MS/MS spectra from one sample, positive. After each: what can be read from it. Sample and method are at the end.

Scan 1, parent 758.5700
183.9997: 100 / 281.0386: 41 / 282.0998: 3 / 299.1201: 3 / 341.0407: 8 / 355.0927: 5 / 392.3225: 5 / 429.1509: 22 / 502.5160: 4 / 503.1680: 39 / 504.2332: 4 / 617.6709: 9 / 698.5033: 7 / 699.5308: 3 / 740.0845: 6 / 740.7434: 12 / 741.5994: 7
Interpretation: Ion formula probably C42H81NO8P+. Retention time: 5140 s.

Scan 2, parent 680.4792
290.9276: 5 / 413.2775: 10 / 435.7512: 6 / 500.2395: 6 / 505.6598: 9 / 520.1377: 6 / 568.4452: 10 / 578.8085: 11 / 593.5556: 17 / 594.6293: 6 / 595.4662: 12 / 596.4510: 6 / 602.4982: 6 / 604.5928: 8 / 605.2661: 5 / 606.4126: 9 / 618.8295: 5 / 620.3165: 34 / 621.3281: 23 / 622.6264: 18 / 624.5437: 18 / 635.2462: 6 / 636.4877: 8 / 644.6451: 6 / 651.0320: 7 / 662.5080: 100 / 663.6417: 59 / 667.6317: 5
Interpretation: Ion formula probably C42H67NO4P+. Another ion of the same compound would help confirm this. Some main peaks are unassigned, so the spectrum may be mixed. Retention time: 5155 s.

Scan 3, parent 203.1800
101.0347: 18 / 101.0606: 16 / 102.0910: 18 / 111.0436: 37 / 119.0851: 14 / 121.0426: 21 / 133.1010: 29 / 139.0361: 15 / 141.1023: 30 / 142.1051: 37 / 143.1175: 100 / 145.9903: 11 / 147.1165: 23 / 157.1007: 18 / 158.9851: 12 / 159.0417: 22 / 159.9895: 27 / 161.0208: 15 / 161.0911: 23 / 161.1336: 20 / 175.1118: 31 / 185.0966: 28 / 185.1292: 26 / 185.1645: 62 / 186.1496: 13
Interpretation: Mass differences fit C3H6 to 161.1336, C4H8 to 147.1165. Low-mass fragments fit 147.1165 C11H15+, 133.1010 C10H13+, 119.0851 C9H11+. No formula scored well. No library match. Retention time: 5168 s.

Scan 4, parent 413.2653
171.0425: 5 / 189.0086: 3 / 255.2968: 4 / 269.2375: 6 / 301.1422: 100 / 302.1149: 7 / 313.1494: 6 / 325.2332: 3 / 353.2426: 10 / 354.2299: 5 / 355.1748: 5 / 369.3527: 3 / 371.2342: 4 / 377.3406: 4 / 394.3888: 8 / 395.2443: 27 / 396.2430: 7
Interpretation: Ion formula probably C24H38NaO4+. Retention time: 5178 s.
Peaks: 171.0425 = C9H8NaO2+; 301.1422 = C16H22NaO4+; 353.2426 = C22H34NaO2+ loss of C2H4O2
Ranked candidates for C24H38O4 [M+Na]+: Diisooctyl phthalate, CC(C)CCCCCOC(=O)c1ccccc1C(=O)OCCCCCC(C)C: 0.07; Dioctyl Phthalate, CCCCCCCCOC(=O)c1ccccc1C(=O)OCCCCCCCC: 0.03; none of these: 0.90

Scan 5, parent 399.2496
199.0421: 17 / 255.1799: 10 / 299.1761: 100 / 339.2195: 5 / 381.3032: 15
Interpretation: [M+H]+ of C18H39O7P, probably Tri(butoxyethyl)phosphate, CCCCOCCOP(=O)(OCCOCCCC)OCCOCCCC. Likely class: Organic phosphoric acids and derivatives. This scan alone may not settle the call. Retention time: 5184 s.
Peaks: 299.1761 = C16H28O3P+
Ranked candidates for C18H39O7P [M+H]+: Tri(butoxyethyl)phosphate, CCCCOCCOP(=O)(OCCOCCCC)OCCOCCCC: 0.85; none of these: 0.15

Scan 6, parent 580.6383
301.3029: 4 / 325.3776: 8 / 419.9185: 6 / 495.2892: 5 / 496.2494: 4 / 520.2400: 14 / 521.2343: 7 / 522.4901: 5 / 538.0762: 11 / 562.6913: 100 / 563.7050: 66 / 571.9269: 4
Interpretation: Reads as inorganic or metal-containing ion. Retention time: 5190 s.

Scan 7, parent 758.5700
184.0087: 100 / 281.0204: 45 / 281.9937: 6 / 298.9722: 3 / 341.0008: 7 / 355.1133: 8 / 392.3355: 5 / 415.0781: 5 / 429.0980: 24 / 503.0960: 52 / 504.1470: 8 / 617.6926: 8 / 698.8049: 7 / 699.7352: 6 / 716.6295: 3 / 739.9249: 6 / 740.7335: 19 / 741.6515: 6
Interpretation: Ion formula probably C42H81NO8P+. Retention time: 5204 s.

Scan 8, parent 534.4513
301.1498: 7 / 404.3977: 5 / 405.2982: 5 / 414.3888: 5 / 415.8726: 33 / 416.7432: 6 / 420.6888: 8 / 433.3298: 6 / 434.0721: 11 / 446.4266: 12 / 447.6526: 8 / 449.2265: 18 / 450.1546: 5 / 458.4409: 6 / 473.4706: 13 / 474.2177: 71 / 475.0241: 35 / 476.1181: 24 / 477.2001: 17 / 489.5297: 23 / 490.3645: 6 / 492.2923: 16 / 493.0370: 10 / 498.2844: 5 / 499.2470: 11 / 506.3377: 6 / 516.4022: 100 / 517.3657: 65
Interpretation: Ion formula probably C33H60NO4+. Retention time: 5225 s.

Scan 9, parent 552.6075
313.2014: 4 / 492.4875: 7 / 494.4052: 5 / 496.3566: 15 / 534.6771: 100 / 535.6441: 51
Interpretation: Reads as inorganic or metal-containing ion. Retention time: 5229 s.

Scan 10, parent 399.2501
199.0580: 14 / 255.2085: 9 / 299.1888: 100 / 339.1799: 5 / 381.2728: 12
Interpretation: Composition C18H40O7P+; not identified further. This scan alone may not settle the call. Some main peaks are unassigned, so the spectrum may be mixed. Retention time: 5250 s.

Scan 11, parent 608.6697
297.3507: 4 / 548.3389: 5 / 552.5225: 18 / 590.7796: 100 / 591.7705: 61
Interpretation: Ion formula probably C41H86NO+. Retention time: 5260 s.

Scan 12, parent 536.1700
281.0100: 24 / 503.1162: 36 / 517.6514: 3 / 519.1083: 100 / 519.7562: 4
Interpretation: Reads as siloxane background ion. This scan alone may not settle the call. Retention time: 5261 s.

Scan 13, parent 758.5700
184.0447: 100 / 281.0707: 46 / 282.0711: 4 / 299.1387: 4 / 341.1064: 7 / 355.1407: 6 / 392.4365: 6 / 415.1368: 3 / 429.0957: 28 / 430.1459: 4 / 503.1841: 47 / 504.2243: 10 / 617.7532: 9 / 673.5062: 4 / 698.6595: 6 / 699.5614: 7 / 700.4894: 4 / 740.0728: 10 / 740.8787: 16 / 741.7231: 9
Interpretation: Ion formula probably C42H81NO8P+. Retention time: 5269 s.

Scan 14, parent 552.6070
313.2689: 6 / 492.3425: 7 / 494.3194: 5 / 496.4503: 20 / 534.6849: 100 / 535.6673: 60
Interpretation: Ion formula probably C37H78NO+. Retention time: 5295 s.

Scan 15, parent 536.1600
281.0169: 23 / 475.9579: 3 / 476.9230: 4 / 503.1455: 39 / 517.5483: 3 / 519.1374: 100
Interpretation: No formula scored well. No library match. Retention time: 5327 s.

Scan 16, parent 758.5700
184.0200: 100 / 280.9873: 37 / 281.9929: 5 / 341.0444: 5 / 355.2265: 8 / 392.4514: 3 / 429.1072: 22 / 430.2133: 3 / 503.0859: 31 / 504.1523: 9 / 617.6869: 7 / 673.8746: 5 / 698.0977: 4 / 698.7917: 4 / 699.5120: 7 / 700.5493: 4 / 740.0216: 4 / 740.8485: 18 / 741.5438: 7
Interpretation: Ion formula probably C42H81NO8P+. Retention time: 5335 s.

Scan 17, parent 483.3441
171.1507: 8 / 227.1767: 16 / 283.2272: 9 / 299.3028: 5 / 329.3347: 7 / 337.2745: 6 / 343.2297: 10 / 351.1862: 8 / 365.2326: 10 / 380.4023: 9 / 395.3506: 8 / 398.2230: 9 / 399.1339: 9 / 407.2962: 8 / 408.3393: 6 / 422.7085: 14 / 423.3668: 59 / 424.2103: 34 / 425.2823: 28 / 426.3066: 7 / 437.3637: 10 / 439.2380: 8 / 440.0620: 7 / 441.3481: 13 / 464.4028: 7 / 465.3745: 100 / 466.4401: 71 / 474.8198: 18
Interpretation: Ion formula probably C29H48NaO4+. Another ion of the same compound would help confirm this. Retention time: 5346 s.

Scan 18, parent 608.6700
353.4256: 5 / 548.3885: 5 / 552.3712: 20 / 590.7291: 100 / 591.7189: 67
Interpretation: Ion formula probably C41H86NO+. Retention time: 5392 s.

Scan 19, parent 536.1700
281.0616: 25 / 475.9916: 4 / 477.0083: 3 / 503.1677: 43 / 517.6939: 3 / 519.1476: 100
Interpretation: Reads as siloxane background ion. This scan alone may not settle the call. Retention time: 5393 s.

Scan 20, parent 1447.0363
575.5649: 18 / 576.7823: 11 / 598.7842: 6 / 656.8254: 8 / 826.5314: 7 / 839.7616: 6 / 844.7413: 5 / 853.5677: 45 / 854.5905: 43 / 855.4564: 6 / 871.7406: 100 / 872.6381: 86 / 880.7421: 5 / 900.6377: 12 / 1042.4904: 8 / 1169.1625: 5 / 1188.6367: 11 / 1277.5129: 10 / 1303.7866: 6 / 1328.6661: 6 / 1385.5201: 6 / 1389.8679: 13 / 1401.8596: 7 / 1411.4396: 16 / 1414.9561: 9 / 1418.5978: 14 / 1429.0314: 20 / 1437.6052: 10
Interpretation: Ion formula probably C79H150NO17P2+. Some main peaks are unassigned, so the spectrum may be mixed. Retention time: 5396 s.

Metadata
Source: Homo sapiens
Instrument: LTQ Orbitrap Velos
Preparation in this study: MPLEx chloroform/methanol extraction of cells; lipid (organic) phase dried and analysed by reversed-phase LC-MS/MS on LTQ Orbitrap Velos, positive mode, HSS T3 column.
Sample: time: 0 h; material: primary human airway epithelial cells; extract: MPLEx chloroform/methanol, lipid phase; treatment: icMERS-CoV infection; method: lipidomics, positive mode, LC-MS/MS, LTQ Orbitrap Velos
Dataset: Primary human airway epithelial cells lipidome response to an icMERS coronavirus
